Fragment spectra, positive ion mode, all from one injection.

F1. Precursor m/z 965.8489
{"mz_array": [597.4993, 598.5283, 599.5194, 603.5529, 625.5399, 626.5230, 661.6437, 662.6625, 681.6215, 682.8323, 683.6354, 684.6108, 685.6382, 686.6354, 709.6317, 710.6531, 711.6105], "intensity_array": [206, 44, 44, 51, 744, 163, 116, 37, 152, 72, 999, 274, 178, 48, 206, 71, 37], "assignment": ["", "", "", "C36H75O6+", "", "C39H71NaO4+•", "C42H86NaO3+", "", "", "", "C46H83O3+", "", "", "", "", "", ""]}
Ion formula probably C61H114NaO6+. RT 1803 s.

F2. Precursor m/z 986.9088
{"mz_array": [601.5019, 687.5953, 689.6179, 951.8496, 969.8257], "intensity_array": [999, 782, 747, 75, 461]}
The ion is C63H120NO6+. RT 1808 s.

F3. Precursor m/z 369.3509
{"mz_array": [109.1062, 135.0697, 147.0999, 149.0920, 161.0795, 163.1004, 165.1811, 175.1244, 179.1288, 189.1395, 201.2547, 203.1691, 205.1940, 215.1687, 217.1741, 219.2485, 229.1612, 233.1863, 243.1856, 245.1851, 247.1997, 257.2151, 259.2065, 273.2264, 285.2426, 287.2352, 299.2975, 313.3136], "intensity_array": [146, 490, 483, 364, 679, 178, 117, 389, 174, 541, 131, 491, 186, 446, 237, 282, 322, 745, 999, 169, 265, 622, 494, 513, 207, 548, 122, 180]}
The ion is C27H45+. This scan alone may not settle the call. Much of the strong signal is not assigned to this ion. RT 1814 s.

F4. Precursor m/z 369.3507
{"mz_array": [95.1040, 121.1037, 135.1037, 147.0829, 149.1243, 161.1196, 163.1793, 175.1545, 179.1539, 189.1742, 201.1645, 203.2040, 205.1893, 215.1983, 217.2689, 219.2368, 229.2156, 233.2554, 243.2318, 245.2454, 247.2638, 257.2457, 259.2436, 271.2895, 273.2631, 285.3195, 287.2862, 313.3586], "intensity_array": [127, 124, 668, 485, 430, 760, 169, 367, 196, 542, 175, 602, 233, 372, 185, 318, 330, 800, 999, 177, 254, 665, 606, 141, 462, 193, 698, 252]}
Ion formula probably C27H45+. This scan alone may not settle the call. Much of the strong signal is not assigned to this ion. RT 1823 s.

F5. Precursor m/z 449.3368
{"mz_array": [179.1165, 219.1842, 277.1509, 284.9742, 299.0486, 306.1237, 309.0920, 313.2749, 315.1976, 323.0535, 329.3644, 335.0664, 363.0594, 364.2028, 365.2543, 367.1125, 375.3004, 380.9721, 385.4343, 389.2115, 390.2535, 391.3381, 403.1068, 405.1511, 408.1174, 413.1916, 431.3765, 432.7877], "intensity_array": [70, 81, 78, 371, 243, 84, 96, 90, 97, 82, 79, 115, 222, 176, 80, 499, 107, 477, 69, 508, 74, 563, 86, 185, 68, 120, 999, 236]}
Ion formula probably C26H45N2O4+. This scan alone may not settle the call. Much of the strong signal is not assigned to this ion. RT 1826 s.

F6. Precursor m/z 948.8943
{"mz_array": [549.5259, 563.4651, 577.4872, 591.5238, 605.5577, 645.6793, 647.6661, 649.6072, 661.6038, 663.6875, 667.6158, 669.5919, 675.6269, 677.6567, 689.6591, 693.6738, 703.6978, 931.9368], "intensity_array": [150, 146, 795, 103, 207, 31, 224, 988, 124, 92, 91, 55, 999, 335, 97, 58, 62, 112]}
Ion formula probably C60H118NO6+. RT 1828 s.

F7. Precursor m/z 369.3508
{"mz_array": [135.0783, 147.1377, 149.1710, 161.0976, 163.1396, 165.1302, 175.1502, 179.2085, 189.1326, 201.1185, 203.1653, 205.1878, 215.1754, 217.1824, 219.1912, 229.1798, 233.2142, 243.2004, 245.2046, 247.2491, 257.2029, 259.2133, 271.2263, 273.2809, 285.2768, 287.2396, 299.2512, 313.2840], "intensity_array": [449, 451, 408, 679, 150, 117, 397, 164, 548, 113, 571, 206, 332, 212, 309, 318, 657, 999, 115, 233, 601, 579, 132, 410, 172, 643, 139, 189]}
Ion formula probably C27H45+. This scan alone may not settle the call. Much of the strong signal is not assigned to this ion. RT 1833 s.

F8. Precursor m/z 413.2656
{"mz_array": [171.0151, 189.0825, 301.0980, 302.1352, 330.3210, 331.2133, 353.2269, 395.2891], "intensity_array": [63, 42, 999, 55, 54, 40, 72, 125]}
The ion is C24H38NaO4+. This ion alone may not settle the call. Much of the strong signal is not assigned to this ion. RT 1835 s.

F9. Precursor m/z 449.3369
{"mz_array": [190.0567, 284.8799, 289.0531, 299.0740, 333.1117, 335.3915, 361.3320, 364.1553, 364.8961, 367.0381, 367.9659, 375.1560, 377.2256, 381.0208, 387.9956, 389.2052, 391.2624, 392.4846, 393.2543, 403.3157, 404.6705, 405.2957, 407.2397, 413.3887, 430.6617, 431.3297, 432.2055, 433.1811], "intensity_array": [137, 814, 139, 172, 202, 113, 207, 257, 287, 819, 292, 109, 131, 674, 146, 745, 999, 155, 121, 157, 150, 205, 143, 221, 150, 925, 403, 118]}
Ion formula probably C26H45N2O4+. This scan alone may not settle the call. Much of the strong signal is not assigned to this ion. RT 1836 s.

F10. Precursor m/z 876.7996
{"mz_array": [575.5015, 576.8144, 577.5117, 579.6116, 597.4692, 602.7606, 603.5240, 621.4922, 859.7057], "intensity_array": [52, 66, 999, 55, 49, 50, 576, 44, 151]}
The ion is C55H106NO6+. RT 1838 s.

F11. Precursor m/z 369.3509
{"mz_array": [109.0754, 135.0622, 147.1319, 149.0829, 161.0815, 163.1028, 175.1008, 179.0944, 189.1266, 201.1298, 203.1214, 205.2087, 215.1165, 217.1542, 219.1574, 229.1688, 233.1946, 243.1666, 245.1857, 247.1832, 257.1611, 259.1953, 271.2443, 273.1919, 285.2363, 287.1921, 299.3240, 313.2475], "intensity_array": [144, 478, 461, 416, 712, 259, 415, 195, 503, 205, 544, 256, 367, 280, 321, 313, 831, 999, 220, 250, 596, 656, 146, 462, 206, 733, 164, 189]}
The ion is C27H45+. This scan alone may not settle the call. Much of the strong signal is not assigned to this ion. RT 1842 s.

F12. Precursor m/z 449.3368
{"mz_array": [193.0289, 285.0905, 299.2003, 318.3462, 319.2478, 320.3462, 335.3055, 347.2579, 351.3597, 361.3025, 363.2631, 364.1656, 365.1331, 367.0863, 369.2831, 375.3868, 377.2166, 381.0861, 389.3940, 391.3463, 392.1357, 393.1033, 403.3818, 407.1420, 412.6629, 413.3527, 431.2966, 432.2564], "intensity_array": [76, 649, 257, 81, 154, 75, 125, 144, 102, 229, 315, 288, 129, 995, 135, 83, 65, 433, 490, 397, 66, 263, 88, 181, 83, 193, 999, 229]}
Ion formula probably C26H45N2O4+. This scan alone may not settle the call. Much of the strong signal is not assigned to this ion. RT 1845 s.

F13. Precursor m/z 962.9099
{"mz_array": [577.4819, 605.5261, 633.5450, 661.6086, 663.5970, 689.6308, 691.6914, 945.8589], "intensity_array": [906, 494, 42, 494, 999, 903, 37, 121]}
The ion is C61H120NO6+. This scan alone may not settle the call. RT 1850 s.

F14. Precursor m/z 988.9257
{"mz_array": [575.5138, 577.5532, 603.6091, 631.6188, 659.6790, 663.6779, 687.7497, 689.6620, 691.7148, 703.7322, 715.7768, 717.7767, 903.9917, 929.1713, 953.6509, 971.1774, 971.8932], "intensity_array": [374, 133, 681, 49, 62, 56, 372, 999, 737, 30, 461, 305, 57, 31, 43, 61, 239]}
Ion formula probably C63H122NO6+. RT 1864 s.

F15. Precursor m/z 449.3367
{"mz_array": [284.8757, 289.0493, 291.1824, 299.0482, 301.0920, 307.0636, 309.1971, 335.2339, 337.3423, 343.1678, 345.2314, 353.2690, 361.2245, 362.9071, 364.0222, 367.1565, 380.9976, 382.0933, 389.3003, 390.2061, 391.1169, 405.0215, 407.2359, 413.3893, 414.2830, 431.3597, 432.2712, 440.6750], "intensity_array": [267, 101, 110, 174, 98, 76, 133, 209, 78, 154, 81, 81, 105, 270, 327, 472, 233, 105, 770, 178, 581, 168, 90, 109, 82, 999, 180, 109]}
Ion formula probably C26H45N2O4+. This scan alone may not settle the call. Much of the strong signal is not assigned to this ion. RT 1867 s.

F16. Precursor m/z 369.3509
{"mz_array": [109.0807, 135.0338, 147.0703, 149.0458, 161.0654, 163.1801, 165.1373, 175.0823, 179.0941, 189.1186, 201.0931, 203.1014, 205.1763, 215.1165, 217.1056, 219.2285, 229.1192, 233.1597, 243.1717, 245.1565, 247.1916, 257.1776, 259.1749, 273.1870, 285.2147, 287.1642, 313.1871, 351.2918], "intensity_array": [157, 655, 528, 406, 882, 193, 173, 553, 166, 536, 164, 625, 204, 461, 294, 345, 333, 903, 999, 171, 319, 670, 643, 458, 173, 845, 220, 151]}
The ion is C27H45+. This scan alone may not settle the call. Much of the strong signal is not assigned to this ion. RT 1868 s.

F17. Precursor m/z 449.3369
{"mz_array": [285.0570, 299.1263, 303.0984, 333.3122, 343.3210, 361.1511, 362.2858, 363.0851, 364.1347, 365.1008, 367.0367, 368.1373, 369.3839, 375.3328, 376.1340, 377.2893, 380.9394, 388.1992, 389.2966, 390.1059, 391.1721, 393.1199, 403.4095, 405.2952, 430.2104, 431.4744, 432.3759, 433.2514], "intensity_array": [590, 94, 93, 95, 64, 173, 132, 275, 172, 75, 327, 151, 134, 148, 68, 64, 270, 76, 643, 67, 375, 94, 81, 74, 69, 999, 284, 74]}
Ion formula probably C26H45N2O4+. This scan alone may not settle the call. Much of the strong signal is not assigned to this ion. RT 1876 s.

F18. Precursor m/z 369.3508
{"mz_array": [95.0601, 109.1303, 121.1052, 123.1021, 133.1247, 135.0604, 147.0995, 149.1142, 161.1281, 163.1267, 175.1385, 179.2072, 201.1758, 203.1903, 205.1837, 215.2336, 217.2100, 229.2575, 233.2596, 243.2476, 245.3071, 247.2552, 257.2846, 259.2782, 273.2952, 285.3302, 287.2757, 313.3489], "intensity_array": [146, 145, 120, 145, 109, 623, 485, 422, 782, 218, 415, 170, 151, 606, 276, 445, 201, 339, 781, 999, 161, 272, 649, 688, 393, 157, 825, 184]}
Ion formula probably C27H45+. This scan alone may not settle the call. Much of the strong signal is not assigned to this ion. RT 1877 s.

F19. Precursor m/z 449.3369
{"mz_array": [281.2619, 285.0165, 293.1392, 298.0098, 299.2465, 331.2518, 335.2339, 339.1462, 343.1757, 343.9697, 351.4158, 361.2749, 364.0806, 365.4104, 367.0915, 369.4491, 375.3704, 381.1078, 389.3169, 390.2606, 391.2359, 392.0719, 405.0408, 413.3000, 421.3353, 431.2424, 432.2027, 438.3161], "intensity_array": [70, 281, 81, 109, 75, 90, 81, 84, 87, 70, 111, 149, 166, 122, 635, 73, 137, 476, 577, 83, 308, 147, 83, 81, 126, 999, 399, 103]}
Ion formula probably C26H45N2O4+. This scan alone may not settle the call. Much of the strong signal is not assigned to this ion. RT 1884 s.

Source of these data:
MS platform: LTQ Velos ETD
Run type: pooled QC
Method: LC-MS/MS lipidomics positive mode
Dataset: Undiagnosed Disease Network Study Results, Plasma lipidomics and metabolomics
